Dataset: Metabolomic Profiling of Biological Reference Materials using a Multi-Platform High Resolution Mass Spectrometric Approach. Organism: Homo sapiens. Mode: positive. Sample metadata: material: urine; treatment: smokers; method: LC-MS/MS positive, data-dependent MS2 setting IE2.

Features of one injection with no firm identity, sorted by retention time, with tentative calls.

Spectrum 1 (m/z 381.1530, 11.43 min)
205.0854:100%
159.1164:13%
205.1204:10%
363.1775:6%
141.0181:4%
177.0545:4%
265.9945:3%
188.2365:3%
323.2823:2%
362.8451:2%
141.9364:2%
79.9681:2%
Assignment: Ranked ion formulas (unconfirmed): C19H25O8+ (54% of fragment height). The first would be C19H24O8 as [M+H]+. If C19H25O8+: fragment formulas: 205.0854 C12H13O3+, 159.1164 C12H15+, 141.0181 C6H5O4+.

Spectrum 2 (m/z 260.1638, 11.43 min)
260.1643:100% (C16H22NO2+ (precursor))
219.1737:20%
116.1068:14% (C6H14NO+ (C10H8O lost))
183.0798:11% (C13H11O+ (C3H11NO lost))
130.0498:11%
111.0551:9%
148.0604:8%
201.1642:7% (C15H21+ (CHNO2 lost))
216.1201:7%
72.0804:7% (C4H10N+ (C12H12O2 lost))
74.0598:7% (C3H8NO+ (C13H14O lost))
95.0854:6% (C7H11+ (C9H11NO2 lost))
159.1163:6% (C12H15+ (C4H7NO2 lost))
98.0963:6% (C6H12N+ (C10H10O2 lost))
242.0822:5%
93.0701:4% (C7H9+ (C9H13NO2 lost))
86.0964:4% (C5H12N+ (C11H10O2 lost))
92.0797:4%
218.1168:4% (C13H16NO2+ (C3H6 lost))
173.0995:4%
108.0809:4% (C7H10N+ (C9H12O2 lost))
182.9105:4%
Assignment: Likely formula C16H21NO2 ([M+H]+, ion C16H22NO2+). Class: Naphthalenes. Confidence 0.93.

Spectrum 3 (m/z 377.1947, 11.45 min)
377.1940:100% (C21H29O6+ (precursor))
201.1623:41%
201.1264:39% (C14H17O+ (C7H12O5 lost))
145.1011:13% (C11H13+)
199.1477:13% (C15H19+ (C6H10O6 lost))
199.0211:12%
359.1901:12%
201.0894:12%
159.1162:12% (C12H15+)
187.1484:11% (C14H19+ (C7H10O6 lost))
107.0856:11% (C8H11+)
219.1736:11% (C15H23O+ (C6H6O5 lost))
249.1107:9%
183.1164:9% (C14H15+ (C7H14O6 lost))
341.1741:9% (C21H25O4+ (2 H2O lost))
143.0854:9% (C11H11+)
95.0856:8% (C7H11+)
92.0791:8%
173.1321:8% (C13H17+)
213.1653:8%
141.0174:7% (C6H5O4+)
359.1508:7%
Assignment: Best ion formula, uncertain: C21H29O6+. Confidence 0.88.

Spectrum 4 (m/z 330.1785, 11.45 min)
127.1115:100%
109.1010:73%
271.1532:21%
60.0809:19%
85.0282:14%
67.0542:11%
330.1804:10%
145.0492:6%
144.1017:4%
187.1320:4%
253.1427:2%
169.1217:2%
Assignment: By mass alone: 127.1115 C8H15O+, 109.1010 C8H13+, 85.0282 C4H5O2+, 67.0542 C5H7+, 60.0809 C3H10N+.

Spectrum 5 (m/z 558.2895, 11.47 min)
347.2209:100% (C21H31O4+)
329.2107:41% (C21H29O3+)
382.1296:29%
365.2296:13%
311.2003:10%
141.0186:8% (C6H5O4+)
299.2018:7%
347.2634:7%
381.1273:6%
149.1321:5% (C11H17+)
267.8529:4%
73.0716:4%
192.8637:4%
99.9623:4%
Assignment: Likely formula C27H40O11 ([M+NH4]+, ion C27H44NO11+). Another ion of the same compound would help confirm this. Confidence 0.76.

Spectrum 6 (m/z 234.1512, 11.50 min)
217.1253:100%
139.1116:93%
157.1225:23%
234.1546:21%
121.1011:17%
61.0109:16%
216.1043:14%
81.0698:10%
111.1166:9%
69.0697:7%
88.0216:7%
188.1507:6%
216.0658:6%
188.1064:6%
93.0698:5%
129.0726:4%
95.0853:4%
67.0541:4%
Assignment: Losses from the precursor: NH3 to 217.1253. Ranked ion formulas (unconfirmed): C11H24NO2S+ (82% of fragment height). The first would be C11H23NO2S as [M+H]+. If C11H24NO2S+: assigned ions: 217.1253 C11H21O2S+, 157.1225 C9H17O2+, 139.1116 C9H15O+, 129.0726 C7H13S+, 121.1011 C9H13+, 111.1166 C8H15+, 95.0853 C7H11+, 93.0698 C7H9+, 88.0216 C3H6NS+, 81.0698 C6H9+, 69.0697 C5H9+, 67.0541 C5H7+, 61.0109 C2H5S+.

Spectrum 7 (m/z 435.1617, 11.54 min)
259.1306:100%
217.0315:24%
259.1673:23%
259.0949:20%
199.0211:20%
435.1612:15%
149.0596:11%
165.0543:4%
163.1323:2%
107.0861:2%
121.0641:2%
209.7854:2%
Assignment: Losses from the precursor: C6H8O6 to 259.1306.

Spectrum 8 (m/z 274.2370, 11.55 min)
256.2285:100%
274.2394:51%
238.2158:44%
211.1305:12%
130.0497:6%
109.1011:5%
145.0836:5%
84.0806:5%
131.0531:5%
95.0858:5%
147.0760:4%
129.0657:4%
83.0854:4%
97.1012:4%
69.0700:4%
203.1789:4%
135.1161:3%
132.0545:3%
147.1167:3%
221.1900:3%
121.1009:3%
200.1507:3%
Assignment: Losses from the precursor: 2 H2O to 238.2158. By mass alone: 84.0806 C5H10N+.

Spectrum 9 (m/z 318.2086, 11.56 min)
163.1478:100% (C12H19+ (C4H13NO3S lost))
223.1687:84% (C14H23O2+ (C2H9NOS lost))
187.1478:72% (C14H19+ (C2H13NO3S lost))
205.1583:72% (C14H21O+ (C2H11NO2S lost))
301.1826:60% (C16H29O3S+ (NH3 lost))
95.0853:43% (C7H11+)
81.0698:42% (C6H9+)
318.2092:41% (C16H32NO3S+ (precursor))
121.1010:32% (C9H13+ (C7H19NO3S lost))
241.1793:31% (C14H25O3+ (C2H7NS lost))
283.1721:26% (C16H27O2S+ (H2O + NH3 lost))
109.1010:25% (C8H13+)
273.1512:22% (C14H25O3S+ (C2H7N lost))
255.1407:19% (C14H23O2S+ (C2H9NO lost))
161.1321:17% (C12H17+ (C4H15NO3S lost))
71.0491:17% (C4H7O+)
67.0542:17% (C5H7+)
123.1166:16% (C9H15+ (C7H17NO3S lost))
85.0647:16% (C5H9O+)
177.1634:15% (C13H21+ (C3H11NO3S lost))
107.0854:15% (C8H11+)
123.0804:14% (C8H11O+ (C8H21NO2S lost))
Assignment: Likely formula C16H28O3S ([M+NH4]+, ion C16H32NO3S+). Confidence 0.83.

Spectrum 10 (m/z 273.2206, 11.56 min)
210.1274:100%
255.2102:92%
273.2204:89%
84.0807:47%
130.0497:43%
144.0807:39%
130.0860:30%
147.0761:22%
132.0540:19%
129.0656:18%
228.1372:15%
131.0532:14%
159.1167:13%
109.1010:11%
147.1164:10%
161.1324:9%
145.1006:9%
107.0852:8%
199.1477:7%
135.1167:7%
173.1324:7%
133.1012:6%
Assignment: Losses from the precursor: H2O to 255.2102. By mass alone: 173.1324 C13H17+, 161.1324 C12H17+, 159.1167 C12H15+, 147.1164 C11H15+, 145.1006 C11H13+, 135.1167 C10H15+, 133.1012 C10H13+, 109.1010 C8H13+, 107.0852 C8H11+.

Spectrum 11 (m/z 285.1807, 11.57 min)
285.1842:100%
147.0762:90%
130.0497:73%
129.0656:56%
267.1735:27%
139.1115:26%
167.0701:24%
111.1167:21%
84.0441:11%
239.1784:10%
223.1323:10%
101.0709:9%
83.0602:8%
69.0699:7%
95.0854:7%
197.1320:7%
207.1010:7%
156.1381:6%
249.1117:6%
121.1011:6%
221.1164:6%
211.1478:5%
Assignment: By mass alone: 156.1381 C9H18NO+, 147.0762 C5H11N2O3+, 139.1115 C9H15O+, 130.0497 C5H8NO3+, 129.0656 C5H9N2O2+, 121.1011 C9H13+, 111.1167 C8H15+, 101.0709 C4H9N2O+, 95.0854 C7H11+, 84.0441 C4H6NO+, 83.0602 C4H7N2+, 69.0699 C5H9+.

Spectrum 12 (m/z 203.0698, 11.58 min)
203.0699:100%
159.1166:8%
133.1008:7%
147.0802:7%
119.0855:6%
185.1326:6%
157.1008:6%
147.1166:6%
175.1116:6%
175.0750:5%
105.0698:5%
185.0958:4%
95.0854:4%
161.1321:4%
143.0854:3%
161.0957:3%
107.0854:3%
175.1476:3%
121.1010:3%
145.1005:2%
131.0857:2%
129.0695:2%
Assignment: Best ion formula, uncertain: C12H11O3+.

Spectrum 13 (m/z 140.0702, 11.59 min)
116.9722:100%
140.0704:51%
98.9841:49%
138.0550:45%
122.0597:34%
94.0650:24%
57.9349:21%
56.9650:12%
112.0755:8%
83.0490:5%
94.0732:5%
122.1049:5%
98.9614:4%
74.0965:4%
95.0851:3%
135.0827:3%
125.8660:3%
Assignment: Composition C7H10NO2+; not identified further.

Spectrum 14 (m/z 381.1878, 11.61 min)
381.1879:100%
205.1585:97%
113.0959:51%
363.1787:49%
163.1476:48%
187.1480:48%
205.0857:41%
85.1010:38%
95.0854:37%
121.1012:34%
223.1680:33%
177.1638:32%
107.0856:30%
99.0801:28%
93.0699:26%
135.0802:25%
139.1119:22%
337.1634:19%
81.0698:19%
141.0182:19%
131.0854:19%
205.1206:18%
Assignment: By mass alone: 163.1476 C12H19+, 141.0182 C6H5O4+, 139.1119 C9H15O+, 135.0802 C9H11O+, 131.0854 C10H11+, 121.1012 C9H13+, 113.0959 C7H13O+, 107.0856 C8H11+, 99.0801 C6H11O+, 95.0854 C7H11+, 93.0699 C7H9+, 85.1010 C6H13+, 81.0698 C6H9+.

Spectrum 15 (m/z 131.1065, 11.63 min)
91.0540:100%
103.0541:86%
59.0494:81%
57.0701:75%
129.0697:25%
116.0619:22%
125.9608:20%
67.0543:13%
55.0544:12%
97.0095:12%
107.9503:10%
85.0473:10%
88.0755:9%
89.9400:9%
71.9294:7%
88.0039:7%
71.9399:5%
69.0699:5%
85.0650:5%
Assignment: Likely formula C7H14O2 ([M+H]+, ion C7H15O2+).

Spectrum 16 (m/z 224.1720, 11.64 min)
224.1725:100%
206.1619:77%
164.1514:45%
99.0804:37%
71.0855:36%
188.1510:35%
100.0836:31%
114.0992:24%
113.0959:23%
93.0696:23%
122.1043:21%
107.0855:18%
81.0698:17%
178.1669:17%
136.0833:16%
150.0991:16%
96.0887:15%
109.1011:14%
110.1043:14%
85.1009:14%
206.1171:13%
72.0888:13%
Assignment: Composition C14H23O2+; not identified further. What was isolated is the M+1 isotope of that ion.

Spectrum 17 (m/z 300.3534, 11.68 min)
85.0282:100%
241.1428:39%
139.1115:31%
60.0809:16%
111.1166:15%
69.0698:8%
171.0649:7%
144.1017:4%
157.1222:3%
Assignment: By mass alone: 85.0282 C4H5O2+, 69.0698 C5H9+, 60.0809 C3H10N+.

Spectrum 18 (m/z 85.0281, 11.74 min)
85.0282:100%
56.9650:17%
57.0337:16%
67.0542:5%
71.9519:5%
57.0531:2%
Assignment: Composition C4H5O2+; not identified further. Possibly formed in the source.

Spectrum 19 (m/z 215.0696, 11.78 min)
215.0697:100% (C13H11O3+ (precursor))
137.0231:70% (C7H5O3+ (C6H6 lost))
105.0333:20% (C7H5O+ (C6H6O2 lost))
173.0958:7%
197.1322:6%
74.0962:6%
72.0807:6%
119.0850:5%
155.0853:5%
169.1005:4%
159.1164:4%
187.1115:4%
131.0853:3% (C10H11+ (C3O3 lost))
197.0948:3%
55.0544:3%
159.0801:3%
145.1008:3%
173.1324:2%
171.1165:2%
157.1014:2%
141.0695:2%
116.0528:1%
Assignment: Likely formula C13H10O3 ([M+H]+, ion C13H11O3+). Confidence 0.86.
Ranked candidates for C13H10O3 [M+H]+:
- 2,4-Dihydroxybenzophenone, O=C(c1ccccc1)c1ccc(O)cc1O (0.39)
- not listed (0.61)

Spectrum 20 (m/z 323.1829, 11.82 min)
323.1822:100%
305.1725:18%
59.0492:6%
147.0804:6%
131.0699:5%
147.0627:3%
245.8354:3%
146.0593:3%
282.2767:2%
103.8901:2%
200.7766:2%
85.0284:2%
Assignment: Losses from the precursor: H2O to 305.1725. By mass alone: 131.0699 C6H11O3+, 85.0284 C4H5O2+, 59.0492 C3H7O+.

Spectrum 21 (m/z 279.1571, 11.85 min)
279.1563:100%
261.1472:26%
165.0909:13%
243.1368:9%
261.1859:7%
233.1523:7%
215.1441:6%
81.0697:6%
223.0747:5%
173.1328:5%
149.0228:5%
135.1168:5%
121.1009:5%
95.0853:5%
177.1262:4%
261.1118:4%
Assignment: Losses from the precursor: H2O to 261.1472, 2 H2O to 243.1368, CH2O2 to 233.1523. Ranked ion formulas (unconfirmed): C10H24N4O3P+ (76% of fragment height). The first would be C10H23N4O3P as [M+H]+. If C10H24N4O3P+: assigned ions: 95.0853 C7H11+, 81.0697 C6H9+.

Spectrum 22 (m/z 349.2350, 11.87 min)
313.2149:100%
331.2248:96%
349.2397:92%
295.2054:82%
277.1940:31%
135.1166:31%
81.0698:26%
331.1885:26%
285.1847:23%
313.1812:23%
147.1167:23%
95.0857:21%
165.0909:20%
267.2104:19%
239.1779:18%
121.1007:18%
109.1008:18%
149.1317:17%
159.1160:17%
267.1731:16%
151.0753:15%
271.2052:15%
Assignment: Losses from the precursor: H2O to 331.2248, 2 H2O to 313.2149. By mass alone: 159.1160 C12H15+, 149.1317 C11H17+, 147.1167 C11H15+, 135.1166 C10H15+, 121.1007 C9H13+, 109.1008 C8H13+, 95.0857 C7H11+, 81.0698 C6H9+.
